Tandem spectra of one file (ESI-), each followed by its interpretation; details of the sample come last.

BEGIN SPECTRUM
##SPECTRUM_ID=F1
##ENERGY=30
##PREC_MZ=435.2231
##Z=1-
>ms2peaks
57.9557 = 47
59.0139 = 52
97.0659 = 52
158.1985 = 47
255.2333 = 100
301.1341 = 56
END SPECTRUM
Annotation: Best ion formula, uncertain: C20H35O10-. A better scan would help confirm this. tR 17.5 min.
Annotated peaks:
  59.0139 C2H3O2-
  97.0659 C6H9O-
  255.2333 C16H31O2-

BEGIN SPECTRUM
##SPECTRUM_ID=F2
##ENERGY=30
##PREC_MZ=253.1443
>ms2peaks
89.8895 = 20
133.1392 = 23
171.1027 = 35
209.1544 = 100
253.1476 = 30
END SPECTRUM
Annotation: Likely formula C14H22O4 ([M-H]-, ion C14H21O4-). The spectrum may be mixed. tR 17.5 min.
Chance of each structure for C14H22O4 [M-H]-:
  C=C1C(=O)OC(CCCCCCCC)C1C(=O)O, p=26%
  4-methyl-2-octyl-5-oxo-2H-furan-3-carboxylic acid, CCCCCCCCC1OC(=O)C(C)=C1C(=O)O, p=6%
  other, p=68%
Annotated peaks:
  171.1027 C9H15O3-
  209.1544 C13H21O2-

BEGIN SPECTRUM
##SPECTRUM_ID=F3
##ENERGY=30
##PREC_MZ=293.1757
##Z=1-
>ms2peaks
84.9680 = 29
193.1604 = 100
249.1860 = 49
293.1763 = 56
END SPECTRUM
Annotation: Likely formula C17H26O4 ([M-H]-, ion C17H25O4-). tR 17.5 min.
Annotated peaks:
  193.1604 C13H21O-
  249.1860 C16H25O2-
  293.1763 C17H25O4- precursor

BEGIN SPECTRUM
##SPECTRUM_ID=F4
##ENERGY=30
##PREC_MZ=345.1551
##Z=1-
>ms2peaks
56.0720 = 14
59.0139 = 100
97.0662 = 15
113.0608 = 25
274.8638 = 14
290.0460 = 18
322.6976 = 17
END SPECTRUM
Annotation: Best ion formula, uncertain: C16H25O8-. tR 17.5 min.
Annotated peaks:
  59.0139 C2H3O2-
  97.0662 C6H9O-
  113.0608 C6H9O2-

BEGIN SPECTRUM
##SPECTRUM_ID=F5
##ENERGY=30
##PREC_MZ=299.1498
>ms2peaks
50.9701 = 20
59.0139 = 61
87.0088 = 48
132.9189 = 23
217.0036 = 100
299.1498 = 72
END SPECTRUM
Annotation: The ion is C15H23O6-. This ion alone may not settle the call. The spectrum may be mixed. tR 17.5 min.

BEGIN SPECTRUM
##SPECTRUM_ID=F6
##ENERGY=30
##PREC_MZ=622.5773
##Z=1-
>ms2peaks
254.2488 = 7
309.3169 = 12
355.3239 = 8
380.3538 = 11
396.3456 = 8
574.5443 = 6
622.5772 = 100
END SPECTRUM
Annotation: Tentatively the lipid Cer 39:1;O3 (C39H77NO4, [M-H]-). tR 17.5 min.
Annotated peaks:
  254.2488 C16H32NO-
  309.3169 C21H41O-
  380.3538 C24H46NO2-
  622.5772 C39H76NO4- precursor

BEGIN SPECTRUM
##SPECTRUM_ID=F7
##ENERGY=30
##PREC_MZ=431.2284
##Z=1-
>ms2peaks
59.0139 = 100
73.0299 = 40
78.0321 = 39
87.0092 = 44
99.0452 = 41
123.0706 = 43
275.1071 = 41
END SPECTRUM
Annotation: Best ion formula, uncertain: C21H35O9-. The spectrum may be mixed. tR 17.5 min.
Annotated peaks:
  59.0139 C2H3O2-
  73.0299 C3H5O2-
  87.0092 C3H3O3-
  99.0452 C5H7O2-

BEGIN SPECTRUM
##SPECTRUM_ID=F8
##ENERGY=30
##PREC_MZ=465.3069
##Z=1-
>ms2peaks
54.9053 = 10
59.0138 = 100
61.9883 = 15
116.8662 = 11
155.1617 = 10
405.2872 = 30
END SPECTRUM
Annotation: Neutral losses: C2H4O2 to 405.2872. Ranked ion formulas (unconfirmed): C24H41N4O5-, score 0.08. tR 17.5 min.

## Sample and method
Organism or sample type: Caenorhabditis elegans
MS platform: Thermo Orbitrap ID-X Tribrid
Time: day 1 adult
Material: whole worms (day 1 adults)
Method: negative mode lipidomics, C18
Genotype: wild type
Medium: NGM plates with OP50, 51 mM NaCl
Run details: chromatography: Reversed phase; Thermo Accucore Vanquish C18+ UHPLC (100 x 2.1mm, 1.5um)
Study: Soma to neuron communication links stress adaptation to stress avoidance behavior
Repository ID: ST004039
